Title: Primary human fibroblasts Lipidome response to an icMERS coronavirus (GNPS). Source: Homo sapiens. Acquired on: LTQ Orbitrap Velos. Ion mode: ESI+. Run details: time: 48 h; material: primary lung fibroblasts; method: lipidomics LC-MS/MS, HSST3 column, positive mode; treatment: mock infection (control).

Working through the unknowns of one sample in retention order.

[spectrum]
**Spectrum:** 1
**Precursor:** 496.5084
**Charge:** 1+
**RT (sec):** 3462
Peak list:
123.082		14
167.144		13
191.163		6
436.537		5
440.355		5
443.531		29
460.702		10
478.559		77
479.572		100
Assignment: Likely inorganic or metal-containing ion. This scan alone may not settle the call.

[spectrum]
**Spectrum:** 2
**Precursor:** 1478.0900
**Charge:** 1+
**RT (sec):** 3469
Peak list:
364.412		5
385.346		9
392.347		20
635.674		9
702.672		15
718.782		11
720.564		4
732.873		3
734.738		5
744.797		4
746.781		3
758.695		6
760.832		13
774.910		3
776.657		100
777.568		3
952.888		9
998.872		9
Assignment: Tentative composition C82H156N2NaO14P2+. Another ion of the same compound would help confirm this. Some main peaks are unassigned, so the spectrum may be mixed.

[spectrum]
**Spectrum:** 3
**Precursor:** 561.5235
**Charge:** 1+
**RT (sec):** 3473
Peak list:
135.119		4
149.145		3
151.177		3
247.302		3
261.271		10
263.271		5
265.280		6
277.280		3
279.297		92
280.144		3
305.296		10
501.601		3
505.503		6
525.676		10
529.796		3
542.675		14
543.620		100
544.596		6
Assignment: Tentative composition C37H69O3+. This scan alone may not settle the call. Some main peaks are unassigned, so the spectrum may be mixed.

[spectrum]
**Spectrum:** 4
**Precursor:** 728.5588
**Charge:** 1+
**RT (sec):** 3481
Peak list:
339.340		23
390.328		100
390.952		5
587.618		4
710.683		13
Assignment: Tentatively the lipid PE 36:1 (C41H80NO8P, [M+H-H2O]+).

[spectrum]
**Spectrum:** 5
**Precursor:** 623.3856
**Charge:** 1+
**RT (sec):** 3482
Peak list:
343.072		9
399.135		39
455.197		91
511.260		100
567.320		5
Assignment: Formula candidates: C38H56O5P+, score 0.13.

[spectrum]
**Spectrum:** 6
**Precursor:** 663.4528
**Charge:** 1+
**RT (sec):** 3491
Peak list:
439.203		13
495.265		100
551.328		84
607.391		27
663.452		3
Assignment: [M+H]+ of C42H63O4P; probably Tris(2,4-di-tert-butylphenyl)phosphate, CC(C)(C)c1ccc(OP(=O)(Oc2ccc(C(C)(C)C)cc2C(C)(C)C)Oc2ccc(C(C)(C)C)cc2C(C)(C)C)c(C(C)(C)C)c1 or a near isomer.
Chance of each structure for C42H63O4P [M+H]+: Tris(2,4-di-tert-butylphenyl)phosphate, CC(C)(C)c1ccc(OP(=O)(Oc2ccc(C(C)(C)C)cc2C(C)(C)C)Oc2ccc(C(C)(C)C)cc2C(C)(C)C)c(C(C)(C)C)c1 (40%); tris(3,5-ditert-butylphenyl) phosphate, CC(C)(C)c1cc(OP(=O)(Oc2cc(C(C)(C)C)cc(C(C)(C)C)c2)Oc2cc(C(C)(C)C)cc(C(C)(C)C)c2)cc(C(C)(C)C)c1 (4%); none of these (56%)
Fragment ions: m/z 439.203 C26H32O4P+; m/z 495.265 C30H40O4P+ (loss of C12H24); m/z 551.328 C34H48O4P+ (loss of C8H16); m/z 607.391 C38H56O4P+ (loss of C4H8); m/z 663.452 C42H64O4P+ precursor

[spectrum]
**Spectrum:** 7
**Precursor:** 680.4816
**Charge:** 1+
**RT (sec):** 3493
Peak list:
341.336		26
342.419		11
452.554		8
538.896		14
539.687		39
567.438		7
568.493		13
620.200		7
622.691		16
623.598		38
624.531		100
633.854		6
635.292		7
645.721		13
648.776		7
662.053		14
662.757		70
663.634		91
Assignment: Tentative composition C42H67NO4P+. Another ion of the same compound would help confirm this. Some main peaks are unassigned, so the spectrum may be mixed.

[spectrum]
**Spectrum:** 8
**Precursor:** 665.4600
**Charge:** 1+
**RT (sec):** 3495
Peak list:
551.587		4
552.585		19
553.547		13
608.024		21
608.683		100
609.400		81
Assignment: Tentative composition C42H64O4P+. The selected precursor is its M+2 isotope peak.

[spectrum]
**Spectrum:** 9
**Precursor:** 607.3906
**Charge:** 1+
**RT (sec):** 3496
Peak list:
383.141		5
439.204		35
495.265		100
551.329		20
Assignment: Likely formula C38H55O4P ([M+H]+, ion C38H56O4P+).
Chance of each structure for C38H55O4P [M+H]+: CC(C)(C)c1ccc(OP(=O)(Oc2ccc(C(C)(C)C)cc2C(C)(C)C)Oc2ccc(C(C)(C)C)cc2C(C)(C)C)cc1 (in silico) (16%); (2-tert-butylphenyl) bis(2,4-ditert-butylphenyl) phosphate, CC(C)(C)c1ccc(OP(=O)(Oc2ccccc2C(C)(C)C)Oc2ccc(C(C)(C)C)cc2C(C)(C)C)c(C(C)(C)C)c1 (4%); none of these (80%)
Fragment ions: m/z 383.141 C22H24O4P+; m/z 439.204 C26H32O4P+ (loss of C12H24); m/z 495.265 C30H40O4P+ (loss of C8H16); m/z 551.329 C34H48O4P+ (loss of C4H8)

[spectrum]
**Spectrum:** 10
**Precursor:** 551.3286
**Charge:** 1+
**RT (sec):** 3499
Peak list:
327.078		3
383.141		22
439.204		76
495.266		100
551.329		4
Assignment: Likely formula C34H47O4P ([M+H]+, ion C34H48O4P+).
Chance of each structure for C34H47O4P [M+H]+: bis(2,4-ditert-butylphenyl) phenyl phosphate, CC(C)(C)c1ccc(OP(=O)(Oc2ccccc2)Oc2ccc(C(C)(C)C)cc2C(C)(C)C)c(C(C)(C)C)c1 (26%); CC(C)(C)c1ccc(OP(=O)(Oc2ccc(C(C)(C)C)cc2)Oc2ccc(C(C)(C)C)cc2C(C)(C)C)cc1 (in silico) (3%); none of these (71%)
Fragment ions: m/z 383.141 C22H24O4P+ (loss of C12H24); m/z 439.204 C26H32O4P+ (loss of C8H16); m/z 495.266 C30H40O4P+ (loss of C4H8); m/z 551.329 C34H48O4P+ precursor

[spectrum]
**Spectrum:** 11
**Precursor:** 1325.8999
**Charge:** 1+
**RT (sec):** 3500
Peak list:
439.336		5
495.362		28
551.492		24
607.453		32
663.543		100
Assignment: Tentative composition C84H127O8P2+. Another ion of the same compound would help confirm this. Some main peaks are unassigned, so the spectrum may be mixed.

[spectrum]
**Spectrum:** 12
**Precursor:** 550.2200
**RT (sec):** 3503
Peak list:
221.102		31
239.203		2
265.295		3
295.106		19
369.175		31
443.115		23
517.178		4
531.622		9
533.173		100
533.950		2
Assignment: Likely siloxane background ion. This scan alone may not settle the call.

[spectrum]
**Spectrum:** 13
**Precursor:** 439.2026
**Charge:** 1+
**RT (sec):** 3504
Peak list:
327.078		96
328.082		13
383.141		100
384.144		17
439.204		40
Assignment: Likely formula C26H31O4P ([M+H]+, ion C26H32O4P+).
Chance of each structure for C26H31O4P [M+H]+: bis(4-tert-butylphenyl) phenyl phosphate, CC(C)(C)c1ccc(OP(=O)(Oc2ccccc2)Oc2ccc(C(C)(C)C)cc2)cc1 (30%); bis(2-tert-butylphenyl) phenyl phosphate, CC(C)(C)c1ccccc1OP(=O)(Oc1ccccc1)Oc1ccccc1C(C)(C)C (12%); (2,4-ditert-butylphenyl) diphenyl phosphate, CC(C)(C)c1ccc(OP(=O)(Oc2ccccc2)Oc2ccccc2)c(C(C)(C)C)c1 (3%); none of these (55%)
Fragment ions: m/z 327.078 C18H16O4P+ (loss of C8H16); m/z 383.141 C22H24O4P+ (loss of C4H8); m/z 439.204 C26H32O4P+ precursor

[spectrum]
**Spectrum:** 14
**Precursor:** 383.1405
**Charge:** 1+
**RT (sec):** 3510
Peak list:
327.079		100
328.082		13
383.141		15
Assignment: Likely formula C22H23O4P ([M+H]+, ion C22H24O4P+). This scan alone may not settle the call.
Chance of each structure for C22H23O4P [M+H]+: (2-tert-butylphenyl) diphenyl phosphate, CC(C)(C)c1ccccc1OP(=O)(Oc1ccccc1)Oc1ccccc1 (28%); (4-tert-butylphenyl) diphenyl phosphate, CC(C)(C)c1ccc(OP(=O)(Oc2ccccc2)Oc2ccccc2)cc1 (20%); none of these (52%)
Fragment ions: m/z 327.079 C18H16O4P+ (loss of C4H8); m/z 383.141 C22H24O4P+ precursor

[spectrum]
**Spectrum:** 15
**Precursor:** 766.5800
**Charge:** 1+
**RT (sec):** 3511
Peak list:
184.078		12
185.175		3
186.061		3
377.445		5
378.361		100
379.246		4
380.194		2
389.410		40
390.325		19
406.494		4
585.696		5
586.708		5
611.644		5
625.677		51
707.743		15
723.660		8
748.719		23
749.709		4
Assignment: Tentative composition C44H81NO7P+. This scan alone may not settle the call. Some main peaks are unassigned, so the spectrum may be mixed.

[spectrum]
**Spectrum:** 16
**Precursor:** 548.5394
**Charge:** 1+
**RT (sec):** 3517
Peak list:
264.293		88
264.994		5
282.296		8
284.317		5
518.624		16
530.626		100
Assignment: Composition C36H70NO2+; not identified further. This scan alone may not settle the call. Some main peaks are unassigned, so the spectrum may be mixed.

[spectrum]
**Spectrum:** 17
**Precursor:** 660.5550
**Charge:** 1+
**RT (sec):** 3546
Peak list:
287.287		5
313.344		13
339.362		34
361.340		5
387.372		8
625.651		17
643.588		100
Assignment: Composition C41H74NO5+; not identified further. This scan alone may not settle the call. Some main peaks are unassigned, so the spectrum may be mixed.

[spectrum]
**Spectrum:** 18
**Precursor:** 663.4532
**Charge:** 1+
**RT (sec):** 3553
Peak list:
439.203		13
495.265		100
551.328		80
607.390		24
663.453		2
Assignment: [M+H]+ of C42H63O4P; probably Tris(2,4-di-tert-butylphenyl)phosphate, CC(C)(C)c1ccc(OP(=O)(Oc2ccc(C(C)(C)C)cc2C(C)(C)C)Oc2ccc(C(C)(C)C)cc2C(C)(C)C)c(C(C)(C)C)c1 or a near isomer.
Chance of each structure for C42H63O4P [M+H]+: Tris(2,4-di-tert-butylphenyl)phosphate, CC(C)(C)c1ccc(OP(=O)(Oc2ccc(C(C)(C)C)cc2C(C)(C)C)Oc2ccc(C(C)(C)C)cc2C(C)(C)C)c(C(C)(C)C)c1 (40%); tris(3,5-ditert-butylphenyl) phosphate, CC(C)(C)c1cc(OP(=O)(Oc2cc(C(C)(C)C)cc(C(C)(C)C)c2)Oc2cc(C(C)(C)C)cc(C(C)(C)C)c2)cc(C(C)(C)C)c1 (4%); none of these (56%)
Fragment ions: m/z 439.203 C26H32O4P+; m/z 495.265 C30H40O4P+ (loss of C12H24); m/z 551.328 C34H48O4P+ (loss of C8H16); m/z 607.390 C38H56O4P+ (loss of C4H8); m/z 663.453 C42H64O4P+ precursor

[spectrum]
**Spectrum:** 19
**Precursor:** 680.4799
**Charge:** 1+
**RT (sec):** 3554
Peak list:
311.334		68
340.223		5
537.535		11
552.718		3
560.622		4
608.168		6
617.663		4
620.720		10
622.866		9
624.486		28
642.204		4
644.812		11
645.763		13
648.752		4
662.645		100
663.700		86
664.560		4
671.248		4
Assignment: Composition C42H67NO4P+; not identified further. Another ion of the same compound would help confirm this. Some main peaks are unassigned, so the spectrum may be mixed.

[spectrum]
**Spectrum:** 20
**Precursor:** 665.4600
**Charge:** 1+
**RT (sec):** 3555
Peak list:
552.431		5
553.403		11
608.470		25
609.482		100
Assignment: Composition C42H64O4P+; not identified further. The selected precursor is its M+2 isotope peak.

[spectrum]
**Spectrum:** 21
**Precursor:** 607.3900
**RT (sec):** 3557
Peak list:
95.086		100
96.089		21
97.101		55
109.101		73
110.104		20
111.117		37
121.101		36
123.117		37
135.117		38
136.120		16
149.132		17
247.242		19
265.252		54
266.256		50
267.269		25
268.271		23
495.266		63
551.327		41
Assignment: Likely formula C38H55O4P ([M+H]+, ion C38H56O4P+).
Chance of each structure for C38H55O4P [M+H]+: CC(C)(C)c1ccc(OP(=O)(Oc2ccc(C(C)(C)C)cc2C(C)(C)C)Oc2ccc(C(C)(C)C)cc2C(C)(C)C)cc1 (in silico) (15%); (2-tert-butylphenyl) bis(2,4-ditert-butylphenyl) phosphate, CC(C)(C)c1ccc(OP(=O)(Oc2ccccc2C(C)(C)C)Oc2ccc(C(C)(C)C)cc2C(C)(C)C)c(C(C)(C)C)c1 (6%); none of these (79%)
Fragment ions: m/z 95.086 C7H11+; m/z 97.101 C7H13+; m/z 109.101 C8H13+; m/z 111.117 C8H15+; m/z 121.101 C9H13+; m/z 123.117 C9H15+; m/z 135.117 C10H15+; m/z 149.132 C11H17+; m/z 247.242 C18H31+; m/z 265.252 C18H33O+; m/z 267.269 C18H35O+; m/z 495.266 C30H40O4P+ (loss of C8H16); m/z 551.327 C34H48O4P+ (loss of C4H8)

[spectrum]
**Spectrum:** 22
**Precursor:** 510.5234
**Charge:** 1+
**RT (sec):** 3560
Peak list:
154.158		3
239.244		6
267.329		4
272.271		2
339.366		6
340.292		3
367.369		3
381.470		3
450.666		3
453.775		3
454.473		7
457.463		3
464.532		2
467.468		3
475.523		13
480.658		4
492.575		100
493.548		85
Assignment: Tentative composition C33H68NO2+. This scan alone may not settle the call. Some main peaks are unassigned, so the spectrum may be mixed.

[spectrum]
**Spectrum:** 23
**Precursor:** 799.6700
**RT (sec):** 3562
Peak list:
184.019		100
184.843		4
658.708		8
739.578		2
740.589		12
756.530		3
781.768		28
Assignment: Tentative composition C46H92N2O6P+. This scan alone may not settle the call.

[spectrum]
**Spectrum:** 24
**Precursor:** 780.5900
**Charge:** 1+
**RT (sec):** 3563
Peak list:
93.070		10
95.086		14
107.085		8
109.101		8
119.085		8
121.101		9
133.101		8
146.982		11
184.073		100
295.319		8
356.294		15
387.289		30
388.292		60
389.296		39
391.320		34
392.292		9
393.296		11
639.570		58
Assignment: Tentative composition C45H83NO7P+.
Fragment ions: m/z 93.070 C7H9+; m/z 95.086 C7H11+; m/z 107.085 C8H11+; m/z 109.101 C8H13+; m/z 119.085 C9H11+; m/z 121.101 C9H13+; m/z 133.101 C10H13+; m/z 184.073 C5H15NO4P+; m/z 356.294 C24H38NO+; m/z 387.289 C25H39O3+; m/z 391.320 C25H43O3+; m/z 639.570 C43H75O3+ (loss of C2H8NO4P)

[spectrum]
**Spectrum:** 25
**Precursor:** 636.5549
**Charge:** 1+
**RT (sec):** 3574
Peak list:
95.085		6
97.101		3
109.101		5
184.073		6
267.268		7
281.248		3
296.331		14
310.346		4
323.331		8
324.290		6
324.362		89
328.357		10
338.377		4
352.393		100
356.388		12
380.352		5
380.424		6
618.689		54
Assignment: Tentative composition C39H74NO5+.
Fragment ions: m/z 95.085 C7H11+; m/z 109.101 C8H13+; m/z 267.268 C18H35O+; m/z 296.331 C20H42N+; m/z 323.331 C22H43O+; m/z 324.290 C20H38NO2+; m/z 324.362 C22H46N+; m/z 328.357 C21H46NO+; m/z 338.377 C23H48N+; m/z 352.393 C24H50N+; m/z 356.388 C23H50NO+; m/z 380.352 C24H46NO2+; m/z 380.424 C26H54N+
